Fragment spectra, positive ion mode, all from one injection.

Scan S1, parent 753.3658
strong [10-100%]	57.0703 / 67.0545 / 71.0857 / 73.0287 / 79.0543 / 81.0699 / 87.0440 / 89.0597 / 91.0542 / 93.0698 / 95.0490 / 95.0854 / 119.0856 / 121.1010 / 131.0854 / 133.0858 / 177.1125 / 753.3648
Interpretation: Small ions: 89.0597 C4H9O2+, 87.0440 C4H7O2+, 57.0703 C4H9+. Possible markers: 89.0597 (polyethylene glycol unit). Candidate ion formulas, none certain: C38H57O15+ (100% of fragment height). Retention 6.3 min.

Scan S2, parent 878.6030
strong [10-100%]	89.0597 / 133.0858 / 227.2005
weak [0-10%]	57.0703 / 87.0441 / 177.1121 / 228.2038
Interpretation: Likely CCCCCCCCCCCC(=O)OCCOCCOCCOCCOCCOCCOCCOCCOCCOCCOCCOCCOCCOCCOCCO or a close isomer (C42H84O17, [M+NH4]+). Class: Fatty Acyls. Retention 6.5 min.
Candidates for C42H84O17 [M+NH4]+, with the chance of each: CCCCCCCCCCCC(=O)OCCOCCOCCOCCOCCOCCOCCOCCOCCOCCOCCOCCOCCOCCOCCO 75% | other 25%

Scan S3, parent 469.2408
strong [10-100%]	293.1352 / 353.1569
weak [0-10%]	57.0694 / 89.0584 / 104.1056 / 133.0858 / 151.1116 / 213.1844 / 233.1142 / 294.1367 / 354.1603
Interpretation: C22H38NaO9+; most likely C22H38O9 as [M+Na]+. No structure assigned. Retention 6.2 min.

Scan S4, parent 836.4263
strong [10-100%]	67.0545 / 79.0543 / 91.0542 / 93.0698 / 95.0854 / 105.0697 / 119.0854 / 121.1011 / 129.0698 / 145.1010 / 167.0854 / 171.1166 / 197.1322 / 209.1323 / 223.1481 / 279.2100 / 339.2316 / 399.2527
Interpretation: Small ions: 95.0854 C7H11+, 93.0698 C7H9+, 79.0543 C6H7+. Retention 6.3 min.

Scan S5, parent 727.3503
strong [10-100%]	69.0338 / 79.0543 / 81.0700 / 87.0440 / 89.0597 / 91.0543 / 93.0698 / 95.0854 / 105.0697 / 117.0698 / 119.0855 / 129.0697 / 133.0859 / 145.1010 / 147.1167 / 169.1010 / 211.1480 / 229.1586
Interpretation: Small ions: 95.0854 C7H11+, 89.0597 C4H9O2+, 69.0338 C4H5O+. Possible markers: 89.0597 (polyethylene glycol unit). Candidate ion formulas, none certain: C36H55O15+ (100% of fragment height). Retention 6.3 min.

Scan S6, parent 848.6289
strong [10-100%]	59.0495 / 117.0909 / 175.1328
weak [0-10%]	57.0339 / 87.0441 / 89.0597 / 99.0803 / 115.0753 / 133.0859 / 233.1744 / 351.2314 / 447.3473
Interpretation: Likely CC(O)COC(C)COC(C)COC(C)COC(C)COC(C)COC(C)COC(C)COC(C)COC(C)COC(C)COC(C)COC(C)COC(C)CO (C42H86O15, [M+NH4]+). Class: Organooxygen compounds. Retention 6.3 min.
Candidates for C42H86O15 [M+NH4]+, with the chance of each: CC(O)COC(C)COC(C)COC(C)COC(C)COC(C)COC(C)COC(C)COC(C)COC(C)COC(C)COC(C)COC(C)COC(C)CO 78% | other 22%

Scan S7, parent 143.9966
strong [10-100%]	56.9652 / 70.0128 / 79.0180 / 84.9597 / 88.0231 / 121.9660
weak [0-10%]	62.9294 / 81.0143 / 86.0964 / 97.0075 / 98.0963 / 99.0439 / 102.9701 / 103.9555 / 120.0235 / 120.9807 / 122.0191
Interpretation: Reads as inorganic or metal-containing ion. A better scan would help confirm this. Retention 6.2 min.

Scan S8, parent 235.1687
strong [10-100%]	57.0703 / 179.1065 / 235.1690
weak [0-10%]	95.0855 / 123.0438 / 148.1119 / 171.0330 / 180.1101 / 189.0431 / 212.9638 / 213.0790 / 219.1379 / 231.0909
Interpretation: Precursor loses C4H8 to 179.1065. Likely 3,5-Ditert-butyl-4-hydroxybenzaldehyde, CC(C)(C)c1cc(C=O)cc(C(C)(C)C)c1O (C15H22O2, [M+H]+). Retention 6.2 min.
Candidates for C15H22O2 [M+H]+, with the chance of each: 3,5-Ditert-butyl-4-hydroxybenzaldehyde, CC(C)(C)c1cc(C=O)cc(C(C)(C)C)c1O 88% | 3,5-Di-tert-butylsalicylaldehyde, CC(C)(C)c1cc(C=O)c(O)c(C(C)(C)C)c1 6% | other 6%

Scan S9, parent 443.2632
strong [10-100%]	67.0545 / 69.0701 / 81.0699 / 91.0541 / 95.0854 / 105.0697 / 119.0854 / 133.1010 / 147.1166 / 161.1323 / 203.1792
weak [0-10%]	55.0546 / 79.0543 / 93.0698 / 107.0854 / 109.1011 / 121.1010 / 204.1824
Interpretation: C23H39O8+; most likely C23H38O8 as [M+H]+. No structure assigned. Retention 6.4 min.
Candidates for C23H38O8 [M+H]+, with the chance of each: Cochliobolin E, CC(=O)OCC1C2C(COC3OC(CO)C(O)C(O)C3O)=C(C)C1(C)CCC2C(C)C 20% | other 80%

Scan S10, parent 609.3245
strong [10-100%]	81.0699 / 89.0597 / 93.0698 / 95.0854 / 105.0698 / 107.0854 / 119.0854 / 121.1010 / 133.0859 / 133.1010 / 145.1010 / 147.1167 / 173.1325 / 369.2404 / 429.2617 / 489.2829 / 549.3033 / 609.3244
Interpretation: Precursor loses C2H4O2 to 549.3033, C6H12O6 to 429.2617. Small ions: 95.0854 C7H11+, 89.0597 C4H9O2+, 81.0699 C6H9+. Possible markers: 89.0597 (polyethylene glycol unit). Candidate ion formulas, none certain: C32H49O11+ (100% of fragment height). Retention 6.2 min.

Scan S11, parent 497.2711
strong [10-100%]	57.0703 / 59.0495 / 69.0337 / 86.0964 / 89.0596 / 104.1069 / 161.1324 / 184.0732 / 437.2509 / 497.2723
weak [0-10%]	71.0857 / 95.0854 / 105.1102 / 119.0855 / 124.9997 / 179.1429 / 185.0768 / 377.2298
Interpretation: Precursor loses C2H4O2 to 437.2509. Small ions: 104.1069 C5H14NO+, 86.0964 C5H12N+, 59.0495 C3H7O+. Possible markers: 104.1069 (choline). Retention 6.3 min.

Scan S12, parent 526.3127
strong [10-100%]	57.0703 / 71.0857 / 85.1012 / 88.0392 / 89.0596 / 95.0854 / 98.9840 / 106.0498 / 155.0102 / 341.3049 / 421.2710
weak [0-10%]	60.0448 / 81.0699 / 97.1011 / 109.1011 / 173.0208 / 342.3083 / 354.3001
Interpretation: A weak lead: LPS 18:0, C24H48NO9P, [M+H]+. A better scan would help confirm this. Retention 6.4 min.

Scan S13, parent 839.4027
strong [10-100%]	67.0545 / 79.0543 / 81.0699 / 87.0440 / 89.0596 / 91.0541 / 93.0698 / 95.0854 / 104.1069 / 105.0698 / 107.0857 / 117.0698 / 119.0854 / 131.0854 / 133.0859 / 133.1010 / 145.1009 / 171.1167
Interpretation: Small ions: 104.1069 C5H14NO+, 93.0698 C7H9+, 89.0596 C4H9O2+. Possible markers: 104.1069 (choline), 89.0596 (polyethylene glycol unit). Retention 6.2 min.

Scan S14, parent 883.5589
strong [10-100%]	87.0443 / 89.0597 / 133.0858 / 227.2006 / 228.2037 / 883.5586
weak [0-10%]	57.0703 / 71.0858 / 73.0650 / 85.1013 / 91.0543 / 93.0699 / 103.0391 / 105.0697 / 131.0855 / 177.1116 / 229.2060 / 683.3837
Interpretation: Likely CCCCCCCCCCCC(=O)OCCOCCOCCOCCOCCOCCOCCOCCOCCOCCOCCOCCOCCOCCOCCO or a close isomer (C42H84O17, [M+Na]+). Class: Fatty Acyls. This ion alone may not settle the call. Retention 6.5 min.

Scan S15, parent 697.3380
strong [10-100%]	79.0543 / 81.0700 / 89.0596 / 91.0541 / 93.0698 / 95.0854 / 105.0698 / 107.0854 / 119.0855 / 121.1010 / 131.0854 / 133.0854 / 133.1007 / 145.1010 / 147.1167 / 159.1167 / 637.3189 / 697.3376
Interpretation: Precursor loses C2H4O2 to 637.3189. Small ions: 95.0854 C7H11+, 93.0698 C7H9+, 89.0596 C4H9O2+. Possible markers: 89.0596 (polyethylene glycol unit). Candidate ion formulas, none certain: C30H53N2O16+ (100% of fragment height); C42H49O9+ (100% of fragment height). Retention 6.3 min.

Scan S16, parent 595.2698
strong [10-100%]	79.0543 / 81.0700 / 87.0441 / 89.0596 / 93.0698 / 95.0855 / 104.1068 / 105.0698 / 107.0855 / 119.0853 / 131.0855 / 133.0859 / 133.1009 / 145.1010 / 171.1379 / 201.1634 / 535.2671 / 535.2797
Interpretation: Small ions: 104.1068 C5H14NO+, 89.0596 C4H9O2+, 81.0700 C6H9+. Possible markers: 104.1068 (choline), 89.0596 (polyethylene glycol unit). Retention 6.2 min.

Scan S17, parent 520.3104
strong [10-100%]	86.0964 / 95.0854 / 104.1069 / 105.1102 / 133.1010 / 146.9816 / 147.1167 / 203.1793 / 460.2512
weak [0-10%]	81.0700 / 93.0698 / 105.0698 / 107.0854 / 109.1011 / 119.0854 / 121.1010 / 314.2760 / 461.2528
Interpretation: Small ions: 147.1167 C11H15+, 104.1069 C5H14NO+, 86.0964 C5H12N+. Possible markers: 104.1069 (choline), 86.0964 (leucine or isoleucine immonium). Candidate ion formulas, none certain: C29H46NO5S+ (79% of fragment height). Retention 6.2 min.

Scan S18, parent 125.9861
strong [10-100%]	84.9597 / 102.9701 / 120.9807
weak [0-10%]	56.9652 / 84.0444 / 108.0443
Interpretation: Probably not a sample metabolite as such: calcium adduct ion, CaC3H4NO2+. Retention 6.2 min.

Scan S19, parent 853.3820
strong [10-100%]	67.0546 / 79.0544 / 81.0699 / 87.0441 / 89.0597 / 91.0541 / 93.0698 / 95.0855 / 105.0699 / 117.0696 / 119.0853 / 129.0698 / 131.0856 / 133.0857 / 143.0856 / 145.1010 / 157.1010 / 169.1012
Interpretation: Small ions: 105.0699 C8H9+, 91.0541 C7H7+, 89.0597 C4H9O2+. Possible markers: 91.0541 (benzyl or tropylium), 89.0597 (polyethylene glycol unit). Retention 6.2 min.

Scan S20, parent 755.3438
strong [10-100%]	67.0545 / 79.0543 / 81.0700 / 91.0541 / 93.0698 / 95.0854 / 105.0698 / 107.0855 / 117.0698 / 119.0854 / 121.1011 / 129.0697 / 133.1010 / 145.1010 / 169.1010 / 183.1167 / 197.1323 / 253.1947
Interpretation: Small ions: 95.0854 C7H11+, 93.0698 C7H9+, 79.0543 C6H7+. Candidate ion formulas, none certain: C32H55N2O18+ (100% of fragment height); C44H51O11+ (100% of fragment height). Retention 6.2 min.

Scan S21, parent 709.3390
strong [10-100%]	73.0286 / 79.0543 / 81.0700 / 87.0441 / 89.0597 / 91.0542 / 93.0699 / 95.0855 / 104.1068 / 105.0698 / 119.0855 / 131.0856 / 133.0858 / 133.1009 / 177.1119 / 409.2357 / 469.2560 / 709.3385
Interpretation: Small ions: 104.1068 C5H14NO+, 89.0597 C4H9O2+, 87.0441 C4H7O2+. Possible markers: 104.1068 (choline), 89.0597 (polyethylene glycol unit). Retention 6.2 min.

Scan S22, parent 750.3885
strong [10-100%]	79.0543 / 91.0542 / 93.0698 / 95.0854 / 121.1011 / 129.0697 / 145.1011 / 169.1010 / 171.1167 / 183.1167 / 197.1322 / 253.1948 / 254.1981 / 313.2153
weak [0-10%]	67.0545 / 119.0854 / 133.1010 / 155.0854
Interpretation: Small ions: 121.1011 C9H13+, 95.0854 C7H11+, 93.0698 C7H9+. Candidate ion formulas, none certain: C35H60NO16+ (96% of fragment height). Top candidate: [M+NH4]+ of C35H56O16. Retention 6.2 min.

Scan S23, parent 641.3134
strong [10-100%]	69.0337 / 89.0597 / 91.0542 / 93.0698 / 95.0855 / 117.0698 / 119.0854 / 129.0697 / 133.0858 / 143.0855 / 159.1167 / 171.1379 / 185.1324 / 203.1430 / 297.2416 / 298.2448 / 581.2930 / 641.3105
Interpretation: Precursor loses C2H4O2 to 581.2930. Small ions: 171.1379 C10H19O2+, 89.0597 C4H9O2+, 69.0337 C4H5O+. Possible markers: 89.0597 (polyethylene glycol unit). Candidate ion formulas, none certain: C32H49O13+ (96% of fragment height); C30H50NaO13+ (96% of fragment height). Retention 6.2 min.

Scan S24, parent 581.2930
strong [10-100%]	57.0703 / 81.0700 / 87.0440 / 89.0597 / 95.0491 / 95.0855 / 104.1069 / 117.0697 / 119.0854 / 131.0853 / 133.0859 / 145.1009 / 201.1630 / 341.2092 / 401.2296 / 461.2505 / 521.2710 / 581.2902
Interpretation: Precursor loses C2H4O2 to 521.2710, C6H12O6 to 401.2296. Small ions: 104.1069 C5H14NO+, 95.0491 C6H7O+, 89.0597 C4H9O2+. Possible markers: 104.1069 (choline), 89.0597 (polyethylene glycol unit). Retention 6.2 min.

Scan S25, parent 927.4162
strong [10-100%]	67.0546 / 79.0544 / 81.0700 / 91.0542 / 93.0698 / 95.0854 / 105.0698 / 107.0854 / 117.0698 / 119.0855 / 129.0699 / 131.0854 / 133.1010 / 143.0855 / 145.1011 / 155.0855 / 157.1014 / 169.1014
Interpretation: Small ions: 93.0698 C7H9+, 91.0542 C7H7+, 79.0544 C6H7+. Possible markers: 91.0542 (benzyl or tropylium). Retention 6.3 min.

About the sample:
Organism or sample type: Homo sapiens
MS platform: Q Exactive
Study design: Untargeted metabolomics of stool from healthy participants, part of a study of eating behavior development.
Method: C18 RP-UHPLC, Q Exactive, positive mode
Material: stool
Clinical group: healthy
Extract: ethanol-water (9:1)
Study: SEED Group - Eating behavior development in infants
